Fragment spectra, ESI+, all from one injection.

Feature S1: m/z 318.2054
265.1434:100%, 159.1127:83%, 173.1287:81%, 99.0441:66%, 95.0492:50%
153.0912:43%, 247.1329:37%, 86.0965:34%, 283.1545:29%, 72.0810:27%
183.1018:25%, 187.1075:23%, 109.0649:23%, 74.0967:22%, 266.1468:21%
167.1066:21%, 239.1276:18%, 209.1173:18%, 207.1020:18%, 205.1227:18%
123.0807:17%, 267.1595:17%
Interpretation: Fragments with one fitting formula: 153.0912 C9H13O2+, 123.0807 C8H11O+, 109.0649 C7H9O+, 99.0441 C5H7O2+, 95.0492 C6H7O+, 86.0965 C5H12N+, 74.0967 C4H12N+, 72.0810 C4H10N+. Often a marker: 86.0965 (leucine or isoleucine immonium); isomers are possible. RT 2.2 min.

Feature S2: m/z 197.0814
151.0391:100% C8H7O3+ (loss of C2H6O), 125.0600:34% C7H9O2+ (loss of C3H4O2), 179.0705:33% C10H11O3+ (loss of H2O), 73.0287:31% C3H5O2+ (loss of C7H8O2), 197.0813:14% C10H13O4+ (precursor)
181.0861:12%, 95.0492:10% C6H7O+ (loss of C4H6O3), 152.0424:8%, 163.0753:6%, 135.0808:6% C9H11O+ (loss of CH2O3)
99.0441:5% C5H7O2+ (loss of C5H6O2), 151.0755:4% C9H11O2+ (loss of CH2O2), 136.1125:4%, 180.0738:4%, 93.0699:3%
55.0183:3%
Interpretation: [M+H]+ of C10H12O4; best candidate, uncertain: beta-Hydroxypropiovanillone, COc1cc(C(=O)CCO)ccc1O. Likely class: Organooxygen compounds. RT 2.2 min.
Candidates for C10H12O4 [M+H]+, with the chance of each: beta-Hydroxypropiovanillone, COc1cc(C(=O)CCO)ccc1O 0.55; 3-hydroxy-1-(3-hydroxy-4-methoxyphenyl)propan-1-one, COc1ccc(C(=O)CCO)cc1O 0.03; none of these 0.42

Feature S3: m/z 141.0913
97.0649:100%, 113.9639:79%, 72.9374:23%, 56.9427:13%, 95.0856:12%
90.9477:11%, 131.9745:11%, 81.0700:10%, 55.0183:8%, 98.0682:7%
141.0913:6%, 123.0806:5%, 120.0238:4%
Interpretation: Ion formula C8H13O2+; adduct and structure open. Some main peaks are unassigned, so the spectrum may be mixed. RT 2.2 min.

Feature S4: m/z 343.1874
343.1870:100% C16H27N2O6+ (precursor), 181.0498:59% C9H9O4+ (loss of C7H18N2O2), 116.0708:47% C5H10NO2+, 86.0965:45% C5H12N+, 186.1241:40%
89.0597:32% C4H9O2+, 72.0810:26% C4H10N+, 133.0861:20% C6H13O3+, 200.1400:18%, 70.0654:18% C4H8N+
193.0500:16%, 123.0443:16% C7H7O2+, 198.1130:15% C10H16NO3+ (loss of C6H11NO3), 201.1236:15% C9H17N2O3+ (loss of C7H10O3), 141.1026:12% C7H13N2O+
84.0808:11% C5H10N+, 87.0441:11% C4H7O2+, 101.0599:10% C5H9O2+, 214.1185:10%, 327.2014:10%
84.0444:9% C4H6NO+, 129.1026:8% C6H13N2O+
Interpretation: Ion formula probably C16H27N2O6+. A better scan would help confirm this. RT 2.1 min.

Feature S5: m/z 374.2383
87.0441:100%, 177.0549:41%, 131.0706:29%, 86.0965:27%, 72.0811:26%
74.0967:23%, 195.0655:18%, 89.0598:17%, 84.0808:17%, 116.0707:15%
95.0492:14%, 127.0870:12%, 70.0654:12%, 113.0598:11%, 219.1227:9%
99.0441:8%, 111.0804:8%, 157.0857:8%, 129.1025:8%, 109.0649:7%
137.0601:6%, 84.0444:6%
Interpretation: Fragments with one fitting formula: 157.0857 C8H13O3+, 137.0601 C8H9O2+, 131.0706 C6H11O3+, 129.1025 C6H13N2O+, 127.0870 C6H11N2O+, 116.0707 C5H10NO2+, 113.0598 C6H9O2+, 111.0804 C7H11O+, 109.0649 C7H9O+, 99.0441 C5H7O2+, 95.0492 C6H7O+, 89.0598 C4H9O2+, 87.0441 C4H7O2+, 86.0965 C5H12N+, 84.0808 C5H10N+, 84.0444 C4H6NO+, 74.0967 C4H12N+, 72.0811 C4H10N+, 70.0654 C4H8N+. Often a marker: 89.0598 (polyethylene glycol unit), 86.0965 (leucine or isoleucine immonium), 84.0808 (lysine or pipecolate immonium); isomers are possible. RT 2.3 min.

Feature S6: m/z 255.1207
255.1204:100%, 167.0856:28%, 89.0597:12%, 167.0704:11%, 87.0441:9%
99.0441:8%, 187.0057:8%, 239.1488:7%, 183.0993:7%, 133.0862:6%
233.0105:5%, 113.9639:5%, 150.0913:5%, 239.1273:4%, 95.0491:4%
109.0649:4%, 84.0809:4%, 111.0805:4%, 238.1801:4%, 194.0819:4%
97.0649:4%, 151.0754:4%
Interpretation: Fragments with one fitting formula: 150.0913 C9H12NO+, 133.0862 C6H13O3+, 111.0805 C7H11O+, 99.0441 C5H7O2+, 97.0649 C6H9O+, 95.0491 C6H7O+, 89.0597 C4H9O2+, 87.0441 C4H7O2+, 84.0809 C5H10N+. Often a marker: 133.0862 (polyethylene glycol unit), 89.0597 (polyethylene glycol unit), 84.0809 (lysine or pipecolate immonium); isomers are possible. RT 2.2 min.

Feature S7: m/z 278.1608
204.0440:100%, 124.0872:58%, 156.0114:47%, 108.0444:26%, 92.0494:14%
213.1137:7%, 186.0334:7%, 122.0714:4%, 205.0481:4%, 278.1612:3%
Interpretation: Fragments with one fitting formula: 124.0872 C6H10N3+, 92.0494 C6H6N+. RT 2.3 min.

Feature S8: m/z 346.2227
185.0813:100% C9H13O4+ (loss of C8H19NO2), 187.1081:49%, 153.0548:43% C8H9O3+ (loss of C9H23NO3), 89.0598:34% C4H9O2+, 72.0811:20%
107.0493:19% C7H7O+, 86.0965:18%, 133.0863:18% C6H13O3+, 90.0631:12%, 149.0963:10% C10H13O+ (loss of C7H19NO5)
125.0599:10% C7H9O2+, 134.0894:10%, 328.2051:9%, 215.1024:9%, 143.1181:9%
186.0846:8%, 70.0654:8%, 85.0285:7% C4H5O2+, 127.0869:7%, 170.0575:7%
132.1022:6%, 154.0628:5%
Interpretation: Ion formula probably C17H32NO6+. A better scan would help confirm this. RT 2.2 min.

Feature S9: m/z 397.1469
167.0704:100% C9H11O3+, 397.1470:78% C17H26NaO9+ (precursor), 234.0864:13% C11H15NaO4+•, 235.0943:12% C11H16NaO4+ (loss of C6H10O5), 345.1335:7%
168.0737:5%, 185.0424:4% C6H10NaO5+, 137.0601:4%
Interpretation: [M+Na]+ of C17H26O9; a weak lead is Dihydrosyringin, COc1cc(CCCO)cc(OC)c1OC1OC(CO)C(O)C(O)C1O or something close to it. RT 2.2 min.
Candidates for C17H26O9 [M+Na]+, with the chance of each: Dihydrosyringin, COc1cc(CCCO)cc(OC)c1OC1OC(CO)C(O)C(O)C1O 0.41; none of these 0.59

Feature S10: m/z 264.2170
183.1383:100% C11H19O2+ (loss of C2H11NO2), 201.1490:74% C11H21O3+ (loss of C2H9NO), 73.0650:21% C4H9O+ (loss of C9H21NO3), 71.0494:15% C4H7O+ (loss of C9H23NO3), 93.0699:14% C7H9+ (loss of C6H21NO4)
165.1276:12% C11H17O+ (loss of C2H13NO3), 219.1591:12% C11H23O4+ (loss of C2H7N), 184.1416:12%, 97.0649:10% C6H9O+ (loss of C7H21NO3), 99.0805:10% C6H11O+ (loss of C7H19NO3)
202.1524:9%, 95.0855:9% C7H11+ (loss of C6H19NO4), 116.0707:8%, 120.0811:7%, 137.1328:7% C10H17+ (loss of C3H13NO4)
147.1170:6% C11H15+ (loss of C2H15NO4), 153.1274:5% C10H17O+ (loss of C3H13NO3), 99.0441:5% C5H7O2+ (loss of C8H23NO2), 264.2169:5% C13H30NO4+ (precursor), 85.0650:5% C5H9O+ (loss of C8H21NO3)
81.0700:4% C6H9+ (loss of C7H21NO4), 70.0654:4%
Interpretation: Ion C13H30NO4+, likely [M+NH4]+ of C13H26O4; structure open. RT 2.3 min.

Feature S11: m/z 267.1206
267.1204:100% C12H20NaO5+ (precursor), 59.0496:16% C3H7O+, 209.1175:10% C12H17O3+ (loss of H3NaO2), 99.0442:9% C5H7O2+ (loss of C7H13NaO3), 249.1486:9%
123.0806:6% C8H11O+ (loss of C4H9NaO4), 95.0492:6% C6H7O+ (loss of C6H13NaO4), 109.0649:6% C7H9O+ (loss of C5H11NaO4), 149.0962:5% C10H13O+ (loss of C2H7NaO4), 191.1071:5% C12H15O2+ (loss of H5NaO3)
204.1385:5%, 148.1123:5%, 231.1377:5%, 189.1277:4%, 167.1068:4% C10H15O2+ (loss of C2H5NaO3)
111.0806:4% C7H11O+ (loss of C5H9NaO4), 107.0856:4% C8H11+ (loss of C4H9NaO5), 101.0598:4% C5H9O2+ (loss of C7H11NaO3), 207.1384:4%, 95.0855:3% C7H11+ (loss of C5H9NaO5)
94.0650:3%, 93.0700:3% C7H9+ (loss of C5H11NaO5)
Interpretation: Ion C12H20NaO5+, likely [M+Na]+ of C12H20O5; structure open. RT 2.3 min.

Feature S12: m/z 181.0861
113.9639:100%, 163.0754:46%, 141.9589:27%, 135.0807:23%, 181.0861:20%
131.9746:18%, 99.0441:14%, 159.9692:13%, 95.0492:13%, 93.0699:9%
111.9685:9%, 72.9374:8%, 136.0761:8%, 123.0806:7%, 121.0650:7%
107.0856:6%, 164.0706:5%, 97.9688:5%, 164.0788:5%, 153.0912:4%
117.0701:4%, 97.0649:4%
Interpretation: Ion formula C10H13O3+; adduct and structure open. Some main peaks are unassigned, so the spectrum may be mixed. RT 2.2 min.

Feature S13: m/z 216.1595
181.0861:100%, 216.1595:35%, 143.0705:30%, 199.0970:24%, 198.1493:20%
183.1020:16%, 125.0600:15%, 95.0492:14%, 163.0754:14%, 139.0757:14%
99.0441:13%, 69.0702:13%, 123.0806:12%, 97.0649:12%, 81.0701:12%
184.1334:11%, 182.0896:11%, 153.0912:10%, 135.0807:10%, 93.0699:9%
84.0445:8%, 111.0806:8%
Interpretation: Ion C11H22NO3+, likely [M+H]+ of C11H21NO3; structure open. RT 2.2 min.

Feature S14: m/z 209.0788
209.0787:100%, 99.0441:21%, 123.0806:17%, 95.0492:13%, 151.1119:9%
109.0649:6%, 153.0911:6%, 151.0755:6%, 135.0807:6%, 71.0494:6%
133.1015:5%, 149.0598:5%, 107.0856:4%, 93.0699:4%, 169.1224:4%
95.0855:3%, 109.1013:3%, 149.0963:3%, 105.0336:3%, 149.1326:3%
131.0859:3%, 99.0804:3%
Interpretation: Fragments with one fitting formula: 123.0806 C8H11O+, 109.1013 C8H13+, 109.0649 C7H9O+, 107.0856 C8H11+, 99.0804 C6H11O+, 99.0441 C5H7O2+, 95.0855 C7H11+, 95.0492 C6H7O+, 93.0699 C7H9+, 71.0494 C4H7O+. RT 2.2 min.

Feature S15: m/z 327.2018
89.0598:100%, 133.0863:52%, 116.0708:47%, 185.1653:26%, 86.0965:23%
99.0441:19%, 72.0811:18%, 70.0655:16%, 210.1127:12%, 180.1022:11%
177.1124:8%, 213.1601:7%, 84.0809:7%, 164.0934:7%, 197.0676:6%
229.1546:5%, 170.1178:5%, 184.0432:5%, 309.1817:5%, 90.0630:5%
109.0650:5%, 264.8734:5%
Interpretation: Fragments with one fitting formula: 170.1178 C9H16NO2+, 164.0934 C7H10N5+, 133.0863 C6H13O3+, 116.0708 C5H10NO2+, 99.0441 C5H7O2+, 89.0598 C4H9O2+, 86.0965 C5H12N+, 84.0809 C5H10N+, 72.0811 C4H10N+, 70.0655 C4H8N+. Often a marker: 133.0863 (polyethylene glycol unit), 89.0598 (polyethylene glycol unit), 86.0965 (leucine or isoleucine immonium); isomers are possible. RT 2.2 min.

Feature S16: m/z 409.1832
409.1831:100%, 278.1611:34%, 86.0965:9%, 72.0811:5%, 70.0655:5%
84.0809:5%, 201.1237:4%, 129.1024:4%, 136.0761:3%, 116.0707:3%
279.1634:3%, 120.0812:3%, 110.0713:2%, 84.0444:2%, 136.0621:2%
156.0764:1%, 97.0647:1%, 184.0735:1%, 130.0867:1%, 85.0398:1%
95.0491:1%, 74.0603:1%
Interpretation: Fragments with one fitting formula: 136.0761 C8H10NO+, 129.1024 C6H13N2O+, 120.0812 C8H10N+, 116.0707 C5H10NO2+, 110.0713 C5H8N3+, 86.0965 C5H12N+, 84.0809 C5H10N+, 84.0444 C4H6NO+, 72.0811 C4H10N+, 70.0655 C4H8N+. Ranked ion formulas (unconfirmed): C17H25N6O6+ (92% of fragment height). RT 2.3 min.

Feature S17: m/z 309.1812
309.1809:100% C16H25N2O4+ (precursor), 209.1287:26% C11H17N2O2+ (loss of C5H8O2), 101.0598:8% C5H9O2+, 55.0547:7% C4H7+, 194.1182:3% C11H16NO2+ (loss of C5H9NO2)
210.1320:3%, 109.0762:2% C6H9N2+, 83.0492:2% C5H7O+, 147.0920:2% C9H11N2+ (loss of C7H14O4), 86.0964:2% C5H12N+
193.0979:2% C10H13N2O2+ (loss of C6H12O2), 191.1181:2% C11H15N2O+ (loss of C5H10O3), 251.0916:1%, 225.0760:1%, 275.0904:1%
125.0964:1% C8H13O+ (loss of C8H12N2O3), 84.0809:1% C5H10N+, 99.0440:1% C5H7O2+, 280.1223:1%, 70.0654:1% C4H8N+
142.0501:1% C6H8NO3+ (loss of C10H17NO), 59.0496:1%
Interpretation: Ion formula probably C16H25N2O4+. A better scan would help confirm this. RT 2.3 min.

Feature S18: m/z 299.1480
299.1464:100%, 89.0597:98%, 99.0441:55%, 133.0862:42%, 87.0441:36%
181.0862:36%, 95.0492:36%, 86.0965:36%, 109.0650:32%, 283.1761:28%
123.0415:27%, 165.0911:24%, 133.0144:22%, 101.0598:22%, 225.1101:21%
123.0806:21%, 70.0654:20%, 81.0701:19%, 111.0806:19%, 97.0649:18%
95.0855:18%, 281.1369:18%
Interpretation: Neutral losses: H2O to 281.1369. Fragments with one fitting formula: 133.0862 C6H13O3+, 123.0806 C8H11O+, 111.0806 C7H11O+, 109.0650 C7H9O+, 101.0598 C5H9O2+, 99.0441 C5H7O2+, 97.0649 C6H9O+, 95.0855 C7H11+, 95.0492 C6H7O+, 89.0597 C4H9O2+, 87.0441 C4H7O2+, 86.0965 C5H12N+, 81.0701 C6H9+, 70.0654 C4H8N+. Often a marker: 133.0862 (polyethylene glycol unit), 89.0597 (polyethylene glycol unit), 86.0965 (leucine or isoleucine immonium); isomers are possible. RT 2.3 min.

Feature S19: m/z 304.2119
125.0599:100% C7H9O2+ (loss of C8H21NO3), 137.0600:87% C8H9O2+ (loss of C7H21NO3), 138.0634:74%, 101.0598:69% C5H9O2+, 225.1486:61% C13H21O3+ (loss of C2H9NO2)
251.1280:57%, 165.0911:51% C10H13O2+ (loss of C5H17NO3), 143.1070:50% C8H15O2+ (loss of C7H15NO3), 123.0442:49% C7H7O2+ (loss of C8H23NO3), 209.1179:48% C12H17O3+ (loss of C3H13NO2)
207.1376:47% C13H19O2+ (loss of C2H11NO3), 223.1326:46% C13H19O3+ (loss of C2H11NO2), 86.0964:46% C5H12N+, 123.0806:46% C8H11O+ (loss of C7H19NO4), 99.0440:44% C5H7O2+
263.9956:40%, 95.0492:40% C6H7O+, 243.1590:37% C13H23O4+ (loss of C2H7NO), 269.1384:36%, 111.0806:36% C7H11O+ (loss of C8H19NO4)
72.0810:35% C4H10N+, 220.0055:34%
Interpretation: Likely the lipid CAR 8:0;O (C15H29NO5, [M+H]+). A better scan would help confirm this. RT 2.1 min.

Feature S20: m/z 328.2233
116.0708:100% C5H10NO2+, 185.1652:46% C10H21N2O+ (loss of C6H9NO3), 86.0965:33% C5H12N+, 72.0810:29% C4H10N+, 213.1600:23% C11H21N2O2+ (loss of C5H9NO2)
70.0654:10% C4H8N+, 186.1687:7%, 117.0741:5%, 87.0441:4% C4H7O2+, 229.1546:3%
197.0673:3%
Interpretation: [M+H]+ of C16H29N3O4; a weak lead is Leu-Val-Pro, CC(C)CC(N)C(=O)NC(C(=O)N1CCCC1C(=O)O)C(C)C or something close to it. Likely class: Carboxylic acids and derivatives. RT 2.1 min.
Candidates for C16H29N3O4 [M+H]+, with the chance of each: Ile-Val-Pro, CCC(C)C(N)C(=O)NC(C(=O)N1CCCC1C(=O)O)C(C)C 0.10; Val-Ile-Pro, CCC(C)C(NC(=O)C(N)C(C)C)C(=O)N1CCCC1C(=O)O 0.08; Leu-Val-Pro, CC(C)CC(N)C(=O)NC(C(=O)N1CCCC1C(=O)O)C(C)C 0.06; Val-Leu-Pro, CC(C)CC(NC(=O)C(N)C(C)C)C(=O)N1CCCC1C(=O)O 0.04; none of these 0.72

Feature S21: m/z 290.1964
139.0393:100% C7H7O3+ (loss of C7H21NO2), 123.0443:59% C7H7O2+ (loss of C7H21NO3), 101.0598:52% C5H9O2+ (loss of C9H19NO3), 209.1173:37% C12H17O3+ (loss of C2H11NO2), 239.1279:34%
174.0589:34%, 237.1135:28%, 86.0965:28% C5H12N+, 274.1071:24%, 255.1233:22%
156.0479:20%, 257.1383:20%, 167.1068:19%, 147.0444:18% C9H7O2+ (loss of C5H21NO3), 151.0755:18% C9H11O2+ (loss of C5H17NO3)
109.0649:16% C7H9O+ (loss of C7H19NO4), 125.0600:16% C7H9O2+ (loss of C7H19NO3), 195.1022:15% C11H15O3+ (loss of C3H13NO2), 165.0549:15%, 99.0441:15% C5H7O2+ (loss of C9H21NO3)
127.0756:14% C7H11O2+ (loss of C7H17NO3), 227.1278:14% C12H19O4+ (loss of C2H9NO)
Interpretation: Ion formula probably C14H28NO5+. RT 2.2 min.

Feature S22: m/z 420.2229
213.1124:100% C11H17O4+, 167.0705:59% C9H11O3+, 70.0655:48% C4H8N+, 163.0755:46% C10H11O2+, 195.1018:41% C11H15O3+
86.0965:37% C5H12N+, 84.0808:34% C5H10N+, 72.0811:25% C4H10N+, 116.0709:22% C5H10NO2+, 91.0542:17% C7H7+
85.0285:14% C4H5O2+, 214.1156:14%, 127.0869:12%, 120.0811:10% C8H10N+, 84.0446:10% C4H6NO+
130.0868:9% C6H12NO2+, 208.1180:9% C8H18NO5+, 135.0807:8% C9H11O+, 382.7766:8%, 91.8881:8%
139.0395:8% C7H7O3+, 74.0602:8% C3H8NO+
Interpretation: Ion formula probably C19H34NO9+. RT 2.2 min.

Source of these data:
Organism or sample type: Homo sapiens
Mass spectrometer: Q Exactive
Study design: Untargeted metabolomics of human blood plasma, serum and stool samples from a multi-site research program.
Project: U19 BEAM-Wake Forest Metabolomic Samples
